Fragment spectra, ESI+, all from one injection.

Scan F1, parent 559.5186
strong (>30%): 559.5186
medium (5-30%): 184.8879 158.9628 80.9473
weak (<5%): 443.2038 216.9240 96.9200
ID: Likely inorganic or metal-containing ion. Estimated probability 0.65. It comes off at 12.1 min.

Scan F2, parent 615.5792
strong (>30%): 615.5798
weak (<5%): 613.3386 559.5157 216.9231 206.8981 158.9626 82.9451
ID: Likely inorganic or metal-containing ion. Estimated probability 0.80. It comes off at 12.1 min.

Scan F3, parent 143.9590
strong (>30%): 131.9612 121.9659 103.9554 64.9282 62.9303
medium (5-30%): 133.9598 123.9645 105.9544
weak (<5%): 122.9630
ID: Likely inorganic or metal-containing ion. Estimated probability 0.80. It comes off at 11.9 min.

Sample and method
Source: Acinonyx jubatus
Instrument: maXis
Sample: extract: 50% methanol; material: feces; method: C18 UHPLC, maXis Q-TOF, positive mode; treatment: diet transition phase 2
Dataset: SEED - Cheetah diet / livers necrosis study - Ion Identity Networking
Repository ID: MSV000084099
